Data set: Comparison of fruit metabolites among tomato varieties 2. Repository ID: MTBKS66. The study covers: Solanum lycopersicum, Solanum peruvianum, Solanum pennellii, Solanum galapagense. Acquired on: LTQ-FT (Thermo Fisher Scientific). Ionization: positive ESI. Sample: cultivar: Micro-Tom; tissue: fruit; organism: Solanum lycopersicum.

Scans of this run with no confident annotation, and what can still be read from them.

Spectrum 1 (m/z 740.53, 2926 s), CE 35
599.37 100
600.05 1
Tentative composition C41H75NO8P+. A better scan would help confirm this. (p = 0.70)

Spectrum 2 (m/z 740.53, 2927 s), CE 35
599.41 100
Tentative composition C41H75NO8P+. A better scan would help confirm this. (p = 0.70)

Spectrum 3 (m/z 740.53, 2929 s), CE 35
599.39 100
Tentative composition C41H75NO8P+. A better scan would help confirm this. (p = 0.70)

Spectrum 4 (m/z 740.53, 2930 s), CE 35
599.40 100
Tentative composition C41H75NO8P+. A better scan would help confirm this. (p = 0.70)

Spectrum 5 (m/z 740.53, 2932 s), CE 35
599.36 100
Tentative composition C41H75NO8P+. A better scan would help confirm this.

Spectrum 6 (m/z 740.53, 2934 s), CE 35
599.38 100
Tentative composition C41H75NO8P+. A better scan would help confirm this.

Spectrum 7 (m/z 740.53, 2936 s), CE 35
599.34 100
Tentative composition C41H75NO8P+. A better scan would help confirm this.

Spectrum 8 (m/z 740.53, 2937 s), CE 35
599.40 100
Tentative composition C41H75NO8P+. A better scan would help confirm this. (p = 0.70)

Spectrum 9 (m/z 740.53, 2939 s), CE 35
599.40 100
Tentative composition C41H75NO8P+. A better scan would help confirm this. (p = 0.70)

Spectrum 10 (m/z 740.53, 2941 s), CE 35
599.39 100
Tentative composition C41H75NO8P+. A better scan would help confirm this. (p = 0.70)

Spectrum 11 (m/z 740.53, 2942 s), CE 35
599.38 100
Tentative composition C41H75NO8P+. A better scan would help confirm this.

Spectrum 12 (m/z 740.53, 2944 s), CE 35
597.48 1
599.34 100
Tentative composition C41H75NO8P+. A better scan would help confirm this.

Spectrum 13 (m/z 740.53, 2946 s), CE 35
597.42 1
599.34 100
Tentative composition C41H75NO8P+. A better scan would help confirm this.

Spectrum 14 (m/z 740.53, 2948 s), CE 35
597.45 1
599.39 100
Tentative composition C41H75NO8P+. A better scan would help confirm this.

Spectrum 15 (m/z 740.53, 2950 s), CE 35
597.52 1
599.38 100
Tentative composition C41H75NO8P+. A better scan would help confirm this.

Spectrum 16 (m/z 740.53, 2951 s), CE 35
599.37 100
Tentative composition C41H75NO8P+. A better scan would help confirm this. (p = 0.70)

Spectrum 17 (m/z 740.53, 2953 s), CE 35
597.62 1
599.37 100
Tentative composition C41H75NO8P+. A better scan would help confirm this. (p = 0.70)

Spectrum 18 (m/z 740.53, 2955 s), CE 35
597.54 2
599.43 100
Tentative composition C41H75NO8P+. A better scan would help confirm this. (p = 0.70)

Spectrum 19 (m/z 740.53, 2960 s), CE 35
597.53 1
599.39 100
Tentative composition C41H75NO8P+. A better scan would help confirm this.

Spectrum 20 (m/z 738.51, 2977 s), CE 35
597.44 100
Tentative composition C41H73NO8P+. A better scan would help confirm this.

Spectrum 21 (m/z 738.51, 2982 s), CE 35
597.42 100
Tentative composition C41H73NO8P+. A better scan would help confirm this. (p = 0.70)

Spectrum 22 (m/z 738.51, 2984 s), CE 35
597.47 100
Tentative composition C41H73NO8P+. A better scan would help confirm this.

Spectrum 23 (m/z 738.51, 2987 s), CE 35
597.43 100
Tentative composition C41H73NO8P+. A better scan would help confirm this.

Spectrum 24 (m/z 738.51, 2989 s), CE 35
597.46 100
Tentative composition C41H73NO8P+. A better scan would help confirm this. (p = 0.70)

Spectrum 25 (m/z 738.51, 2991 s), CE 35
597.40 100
Tentative composition C41H73NO8P+. A better scan would help confirm this.

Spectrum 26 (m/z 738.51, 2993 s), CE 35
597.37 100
Tentative composition C41H73NO8P+. A better scan would help confirm this.

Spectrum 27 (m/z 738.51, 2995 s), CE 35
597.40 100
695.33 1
Tentative composition C41H73NO8P+. A better scan would help confirm this. (p = 0.70)

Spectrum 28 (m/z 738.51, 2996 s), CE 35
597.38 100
Tentative composition C41H73NO8P+. A better scan would help confirm this. (p = 0.70)

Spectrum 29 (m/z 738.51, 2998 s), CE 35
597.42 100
Tentative composition C41H73NO8P+. A better scan would help confirm this. (p = 0.70)

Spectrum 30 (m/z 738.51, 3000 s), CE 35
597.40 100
Tentative composition C41H73NO8P+. A better scan would help confirm this.
